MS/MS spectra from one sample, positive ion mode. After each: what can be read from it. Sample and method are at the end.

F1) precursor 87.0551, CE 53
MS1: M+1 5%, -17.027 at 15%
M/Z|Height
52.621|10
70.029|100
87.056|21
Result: Ion formula C3H7N2O+; adduct and structure open. This scan alone may not settle the call. RT = 735 s.
Candidates for C3H6N2O [M+H]+, with the chance of each: 2-Imidazolidinone, O=C1NCCN1 (13%); 2-aminoprop-2-enamide, C=C(N)C(N)=O (4%); other (83%)
Peak formulas, by exact mass: m/z 87.056 C3H7N2O+ (precursor); m/z 70.029 C3H4NO+ loss of NH3

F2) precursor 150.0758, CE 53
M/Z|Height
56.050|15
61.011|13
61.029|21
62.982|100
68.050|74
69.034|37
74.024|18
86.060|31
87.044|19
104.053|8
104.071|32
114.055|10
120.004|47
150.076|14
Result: Ion formula C5H12NO4+; adduct and structure open. Likely class: Carboxylic acids and derivatives. The spectrum may be mixed. RT = 736 s.
Peak formulas, by exact mass: m/z 150.076 C5H12NO4+ (precursor); m/z 114.055 C5H8NO2+ loss of 2 H2O; m/z 104.071 C4H10NO2+ loss of CH2O2; m/z 87.044 C4H7O2+ loss of CH5NO2; m/z 86.060 C4H8NO+ loss of CH2O2 + H2O; m/z 74.024 C2H4NO2+ loss of C3H8O2; m/z 69.034 C4H5O+ loss of CH7NO3; m/z 68.050 C4H6N+ loss of CH6O4; m/z 61.029 C2H5O2+ loss of C3H7NO2; m/z 56.050 C3H6N+ loss of C2H6O4

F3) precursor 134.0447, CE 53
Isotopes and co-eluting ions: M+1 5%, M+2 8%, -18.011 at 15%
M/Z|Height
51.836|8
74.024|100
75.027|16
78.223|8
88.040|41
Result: Tentatively Aspartic acid, NC(CC(=O)O)C(=O)O or a related isomer (C4H7NO4, [M+H]+). Likely class: Carboxylic acids and derivatives. RT = 738 s.
Candidates for C4H7NO4 [M+H]+, with the chance of each: Aspartic acid, NC(CC(=O)O)C(=O)O (48%); other (52%)
Peak formulas, by exact mass: m/z 88.040 C3H6NO2+ loss of CH2O2; m/z 74.024 C2H4NO2+ loss of C2H4O2

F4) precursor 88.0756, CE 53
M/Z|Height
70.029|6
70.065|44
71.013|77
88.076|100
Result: Ion C4H10NO+, likely [M+H]+ of C4H9NO; structure open. The spectrum may be mixed. RT = 739 s

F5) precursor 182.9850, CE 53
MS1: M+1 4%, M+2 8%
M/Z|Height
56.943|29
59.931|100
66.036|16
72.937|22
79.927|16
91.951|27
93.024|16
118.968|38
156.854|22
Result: Reads as inorganic or metal-containing ion. RT = 739 s

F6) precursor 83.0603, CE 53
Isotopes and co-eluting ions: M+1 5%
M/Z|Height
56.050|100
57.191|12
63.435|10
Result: Ion C4H7N2+, likely [M+H]+ of C4H6N2; structure open. This scan alone may not settle the call. RT = 741 s.
Candidates for C4H6N2 [M+H]+, with the chance of each: Fomepizole, Cc1cn[nH]c1 (33%); 1-Methylimidazole, Cn1ccnc1 (11%); 4-methylimidazole, Cc1cnc[nH]1 (4%); other (52%)
Peak formulas, by exact mass: m/z 56.050 C3H6N+ loss of HCN

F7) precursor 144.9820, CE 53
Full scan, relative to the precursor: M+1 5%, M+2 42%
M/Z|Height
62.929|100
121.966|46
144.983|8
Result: Reads as inorganic or metal-containing ion. RT = 741 s

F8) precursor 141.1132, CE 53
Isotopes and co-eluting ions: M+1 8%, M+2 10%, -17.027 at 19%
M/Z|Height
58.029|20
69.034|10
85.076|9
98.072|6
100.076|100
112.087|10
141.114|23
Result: Ion formula C6H13N4+; adduct and structure open. Some main peaks are unassigned, so the spectrum may be mixed. RT = 742 s

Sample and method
Source: Rattus norvegicus
Mass spectrometer: Thermo Q Exactive Orbitrap
Preparation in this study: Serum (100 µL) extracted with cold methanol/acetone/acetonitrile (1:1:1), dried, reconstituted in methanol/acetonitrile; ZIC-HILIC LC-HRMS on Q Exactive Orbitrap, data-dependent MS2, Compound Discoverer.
This injection: dose: 15 mg/kg/day; health: chronic social isolation (depression model); treatment: fluoxetine; time: 3 weeks treatment; material: serum
Project: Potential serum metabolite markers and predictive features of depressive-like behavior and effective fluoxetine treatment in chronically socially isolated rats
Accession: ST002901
